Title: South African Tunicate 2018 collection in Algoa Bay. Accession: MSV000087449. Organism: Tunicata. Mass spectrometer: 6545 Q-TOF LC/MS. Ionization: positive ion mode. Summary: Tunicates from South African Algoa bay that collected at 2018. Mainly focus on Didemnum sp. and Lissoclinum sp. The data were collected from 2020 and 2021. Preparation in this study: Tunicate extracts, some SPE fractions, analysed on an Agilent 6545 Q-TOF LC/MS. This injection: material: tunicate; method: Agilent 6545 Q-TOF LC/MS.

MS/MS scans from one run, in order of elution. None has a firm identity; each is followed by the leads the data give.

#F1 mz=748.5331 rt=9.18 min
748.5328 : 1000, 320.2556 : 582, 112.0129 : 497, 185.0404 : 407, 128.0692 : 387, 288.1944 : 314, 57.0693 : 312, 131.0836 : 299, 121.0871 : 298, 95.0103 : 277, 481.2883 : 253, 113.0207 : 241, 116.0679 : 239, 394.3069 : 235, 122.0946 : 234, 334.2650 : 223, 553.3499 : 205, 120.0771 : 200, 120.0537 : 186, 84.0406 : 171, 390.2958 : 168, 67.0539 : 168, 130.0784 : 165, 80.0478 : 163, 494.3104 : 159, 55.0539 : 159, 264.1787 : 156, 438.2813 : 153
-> Probably HexCer 35:3;O3, C41H75NO9, as [M+Na]+. This scan alone may not settle the call. Estimated probability 0.70.

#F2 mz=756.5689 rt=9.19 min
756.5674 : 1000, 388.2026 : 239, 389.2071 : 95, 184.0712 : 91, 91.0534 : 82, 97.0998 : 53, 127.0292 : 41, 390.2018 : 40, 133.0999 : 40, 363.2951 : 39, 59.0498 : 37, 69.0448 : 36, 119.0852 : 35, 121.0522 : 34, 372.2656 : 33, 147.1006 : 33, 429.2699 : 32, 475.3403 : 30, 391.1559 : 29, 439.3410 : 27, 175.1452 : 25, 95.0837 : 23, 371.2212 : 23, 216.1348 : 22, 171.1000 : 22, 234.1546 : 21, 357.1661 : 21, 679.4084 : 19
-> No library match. No formula scored well. By mass alone: 91.0534 C7H7+, 69.0448 C3H5N2+, 59.0498 C3H7O+.

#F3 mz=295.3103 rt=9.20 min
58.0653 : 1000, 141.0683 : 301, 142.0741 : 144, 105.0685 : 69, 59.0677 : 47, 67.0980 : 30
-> Best ion formula, uncertain: C19H39N2+. Estimated probability 0.73.
Candidates for C19H40N2O [M+H-H2O]+, with the chance of each: 0.12 N-(3-aminopropyl)hexadecanamide, CCCCCCCCCCCCCCCC(=O)NCCCN | 0.88 other

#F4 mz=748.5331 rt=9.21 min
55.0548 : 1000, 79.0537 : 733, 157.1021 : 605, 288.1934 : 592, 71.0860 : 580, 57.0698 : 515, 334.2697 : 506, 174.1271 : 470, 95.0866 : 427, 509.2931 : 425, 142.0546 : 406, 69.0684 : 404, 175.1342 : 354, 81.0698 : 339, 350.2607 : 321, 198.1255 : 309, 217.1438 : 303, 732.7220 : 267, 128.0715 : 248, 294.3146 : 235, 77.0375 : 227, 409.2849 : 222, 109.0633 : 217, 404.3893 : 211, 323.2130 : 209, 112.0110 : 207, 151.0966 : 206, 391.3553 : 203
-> Tentatively the lipid HexCer 35:3;O3 (C41H75NO9, [M+Na]+). This scan alone may not settle the call. Estimated probability 0.68.

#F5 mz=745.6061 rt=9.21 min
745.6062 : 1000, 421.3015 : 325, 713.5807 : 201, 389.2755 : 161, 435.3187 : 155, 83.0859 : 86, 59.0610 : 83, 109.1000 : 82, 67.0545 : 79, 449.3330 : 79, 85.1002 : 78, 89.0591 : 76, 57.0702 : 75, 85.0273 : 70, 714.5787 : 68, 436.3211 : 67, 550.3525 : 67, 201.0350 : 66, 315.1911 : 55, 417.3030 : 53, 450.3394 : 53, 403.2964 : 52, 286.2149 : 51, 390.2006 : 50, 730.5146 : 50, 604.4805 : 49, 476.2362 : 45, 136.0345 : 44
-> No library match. No formula scored well. Mass differences fit CH4O to 713.5807. By mass alone: 83.0859 C6H11+, 67.0545 C5H7+, 59.0610 C2H7N2+.

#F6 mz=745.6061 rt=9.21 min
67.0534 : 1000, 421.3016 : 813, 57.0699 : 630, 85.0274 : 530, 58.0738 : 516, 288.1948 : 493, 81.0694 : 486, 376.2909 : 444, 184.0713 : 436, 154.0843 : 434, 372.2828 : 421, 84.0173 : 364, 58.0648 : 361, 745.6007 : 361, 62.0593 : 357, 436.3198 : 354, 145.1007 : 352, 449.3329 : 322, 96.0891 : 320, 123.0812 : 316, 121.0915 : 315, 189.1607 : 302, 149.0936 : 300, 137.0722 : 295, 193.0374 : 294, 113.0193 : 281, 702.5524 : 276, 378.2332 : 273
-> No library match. No formula scored well. By mass alone: 81.0694 C6H9+, 67.0534 C5H7+, 57.0699 C4H9+.

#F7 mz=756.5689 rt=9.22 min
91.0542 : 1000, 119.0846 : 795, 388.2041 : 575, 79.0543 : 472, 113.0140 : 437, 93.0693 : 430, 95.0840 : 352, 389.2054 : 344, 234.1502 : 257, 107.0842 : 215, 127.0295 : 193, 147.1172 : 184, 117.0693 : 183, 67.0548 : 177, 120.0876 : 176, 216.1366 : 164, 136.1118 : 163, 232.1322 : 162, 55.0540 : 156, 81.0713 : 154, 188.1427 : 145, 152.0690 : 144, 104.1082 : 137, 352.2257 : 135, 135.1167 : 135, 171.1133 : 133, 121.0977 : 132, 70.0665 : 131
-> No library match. No formula scored well. By mass alone: 119.0846 C9H11+, 91.0542 C7H7+, 79.0543 C6H7+.

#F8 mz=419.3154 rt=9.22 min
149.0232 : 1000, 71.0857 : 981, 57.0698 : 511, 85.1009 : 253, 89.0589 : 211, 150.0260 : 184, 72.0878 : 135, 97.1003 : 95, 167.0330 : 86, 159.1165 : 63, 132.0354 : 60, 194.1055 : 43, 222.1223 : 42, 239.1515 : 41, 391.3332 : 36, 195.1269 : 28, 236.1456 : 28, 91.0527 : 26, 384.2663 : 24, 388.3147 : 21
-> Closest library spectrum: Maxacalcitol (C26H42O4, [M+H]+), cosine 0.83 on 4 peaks; too weak to name it. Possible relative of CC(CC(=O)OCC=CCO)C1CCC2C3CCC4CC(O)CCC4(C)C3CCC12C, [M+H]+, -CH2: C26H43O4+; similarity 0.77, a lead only. Tentative formulas, best first: C26H43O4+ (score 0.83, explains 65%). If C26H43O4+: assigned ions: 149.0232 C8H5O3+, 71.0857 C5H11+.
